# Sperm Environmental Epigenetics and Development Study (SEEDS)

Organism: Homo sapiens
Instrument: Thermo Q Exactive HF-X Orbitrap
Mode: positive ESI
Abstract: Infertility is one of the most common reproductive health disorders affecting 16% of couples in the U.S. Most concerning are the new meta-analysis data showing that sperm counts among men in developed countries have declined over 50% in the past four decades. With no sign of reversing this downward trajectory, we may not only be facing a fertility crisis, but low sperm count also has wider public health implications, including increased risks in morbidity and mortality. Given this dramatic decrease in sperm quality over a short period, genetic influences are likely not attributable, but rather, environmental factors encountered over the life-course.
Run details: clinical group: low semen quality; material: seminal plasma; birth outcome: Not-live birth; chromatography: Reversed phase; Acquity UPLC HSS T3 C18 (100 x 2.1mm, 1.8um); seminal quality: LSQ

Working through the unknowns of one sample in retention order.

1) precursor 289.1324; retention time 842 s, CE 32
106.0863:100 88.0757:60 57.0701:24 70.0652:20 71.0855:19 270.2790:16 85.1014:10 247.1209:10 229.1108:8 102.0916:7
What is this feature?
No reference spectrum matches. No confident formula. Small ions: 106.0863 C4H12NO2+, 102.0916 C5H12NO+, 88.0757 C4H10NO+, 85.1014 C6H13+, 71.0855 C5H11+, 70.0652 C4H8N+, 57.0701 C4H9+. The spectrum may be mixed.

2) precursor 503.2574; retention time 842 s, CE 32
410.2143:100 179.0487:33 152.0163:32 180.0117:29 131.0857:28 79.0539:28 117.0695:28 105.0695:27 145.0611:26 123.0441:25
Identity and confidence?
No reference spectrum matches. Ranked ion formulas (unconfirmed): C27H39N2O5S+ (score 0.57, explains 96%). If C27H39N2O5S+: assigned ions: 410.2143 C25H32NO2S+, 180.0117 C8H6NO2S+, 152.0163 C7H6NOS+, 145.0611 C5H9N2O3+, 131.0857 C10H11+, 123.0441 C7H7O2+, 117.0695 C9H9+, 105.0695 C8H9+, 79.0539 C6H7+.

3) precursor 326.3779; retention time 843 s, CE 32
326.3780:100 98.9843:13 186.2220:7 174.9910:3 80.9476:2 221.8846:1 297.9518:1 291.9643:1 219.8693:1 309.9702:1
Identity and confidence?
The ion is C22H48N+.

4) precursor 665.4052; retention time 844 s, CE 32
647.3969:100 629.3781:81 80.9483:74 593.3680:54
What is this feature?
Ion formula probably C40H57O8+.

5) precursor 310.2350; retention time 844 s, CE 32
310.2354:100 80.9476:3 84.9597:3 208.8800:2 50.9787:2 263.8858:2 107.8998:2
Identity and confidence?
The ion is C16H33NNaO3+. Another ion of the same compound would help confirm this.

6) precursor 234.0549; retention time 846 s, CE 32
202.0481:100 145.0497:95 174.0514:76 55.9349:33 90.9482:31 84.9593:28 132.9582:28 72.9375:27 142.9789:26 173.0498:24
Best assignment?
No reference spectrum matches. No confident formula. Small ions: 145.0497 C6H9O4+.

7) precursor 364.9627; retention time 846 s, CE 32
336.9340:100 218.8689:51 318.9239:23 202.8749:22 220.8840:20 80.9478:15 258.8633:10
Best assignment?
Reads as inorganic or metal-containing ion. (p = 0.80)

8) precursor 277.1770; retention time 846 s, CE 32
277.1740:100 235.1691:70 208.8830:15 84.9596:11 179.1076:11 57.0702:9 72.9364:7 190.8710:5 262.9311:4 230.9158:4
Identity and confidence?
Reads as inorganic or metal-containing ion. (p = 0.80) The spectrum may be mixed.

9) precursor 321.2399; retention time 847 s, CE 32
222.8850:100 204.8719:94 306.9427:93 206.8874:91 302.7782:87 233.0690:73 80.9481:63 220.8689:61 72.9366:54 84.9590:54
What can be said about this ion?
The ion is C18H34NaO3+. Another ion of the same compound would help confirm this.

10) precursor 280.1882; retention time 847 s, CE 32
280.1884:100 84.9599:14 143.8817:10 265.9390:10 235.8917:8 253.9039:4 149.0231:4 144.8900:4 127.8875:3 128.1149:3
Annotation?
The ion is C14H27NNaO3+. Another ion of the same compound would help confirm this.

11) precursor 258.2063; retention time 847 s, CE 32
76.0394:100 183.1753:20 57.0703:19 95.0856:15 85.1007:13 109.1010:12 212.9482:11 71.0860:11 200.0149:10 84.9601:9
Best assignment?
[M+H]+ of C14H27NO3; probably N-Lauroylglycine, CCCCCCCCCCCC(=O)NCC(=O)O or a near isomer. Likely class: Carboxylic acids and derivatives. (p = 0.87).
Peak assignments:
57.0703 C4H9+
71.0860 C5H11+
76.0394 C2H6NO2+
85.1007 C6H13+
95.0856 C7H11+
109.1010 C8H13+
183.1753 C12H23O+ (loss of C2H5NO2)
Ranked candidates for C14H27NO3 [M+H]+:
N-Lauroylglycine, CCCCCCCCCCCC(=O)NCC(=O)O: 87%
not listed: 13%

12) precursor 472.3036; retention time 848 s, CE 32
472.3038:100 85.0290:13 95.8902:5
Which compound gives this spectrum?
Tentatively glycodeoxycholic acid, CC(CCC(=O)NCC(=O)O)C1CCC2C3CCC4CC(O)CCC4(C)C3CC(O)C12C (C26H43NO5, [M+Na]+). Likely class: Steroids and steroid derivatives. A better scan would help confirm this. (p = 0.51).
Peak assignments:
85.0290 C4H5O2+
472.3038 C26H43NNaO5+ (precursor)
Ranked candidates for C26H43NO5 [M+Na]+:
glycodeoxycholic acid, CC(CCC(=O)NCC(=O)O)C1CCC2C3CCC4CC(O)CCC4(C)C3CC(O)C12C: 51%
Glycoursodeoxycholic acid, CC(CCC(=O)NCC(=O)O)C1CCC2C3C(O)CC4CC(O)CCC4(C)C3CCC12C: 7%
Glycohyodeoxycholic acid, CC(CCC(=O)NCC(=O)O)C1CCC2C3CC(O)C4CC(O)CCC4(C)C3CCC12C: 4%
not listed: 38%

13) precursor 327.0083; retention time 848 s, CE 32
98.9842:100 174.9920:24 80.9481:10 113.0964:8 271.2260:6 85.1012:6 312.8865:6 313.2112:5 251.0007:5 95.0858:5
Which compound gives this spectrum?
Ion formula probably C9H19Cl3O4P+. (p = 0.80).
Peak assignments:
85.1012 C6H13+
95.0858 C7H11+
113.0964 C7H13O+
Ranked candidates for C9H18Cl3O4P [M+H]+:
Tris(2-chloropropyl) phosphate, CC(Cl)COP(=O)(OCC(C)Cl)OCC(C)Cl: 18%
Tris(1-chloro-2-propyl)phosphate, CC(CCl)OP(=O)(OC(C)CCl)OC(C)CCl: 17%
bis(1-chloropropan-2-yl) 2-chloropropyl phosphate, CC(Cl)COP(=O)(OC(C)CCl)OC(C)CCl: 6%
1-chloropropan-2-yl bis(2-chloropropyl) phosphate, CC(Cl)COP(=O)(OCC(C)Cl)OC(C)CCl: 4%
Tris(3-chloropropyl) phosphate, O=P(OCCCCl)(OCCCCl)OCCCCl: 4%
not listed: 51%

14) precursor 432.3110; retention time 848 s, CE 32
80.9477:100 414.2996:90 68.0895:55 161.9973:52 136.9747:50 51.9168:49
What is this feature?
Ion formula probably C26H42NO4+. Much of the strong signal is not assigned to this ion.

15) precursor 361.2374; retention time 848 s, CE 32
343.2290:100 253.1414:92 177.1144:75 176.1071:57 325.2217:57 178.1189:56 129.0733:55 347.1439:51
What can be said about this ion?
Ion formula probably C22H33O4+.
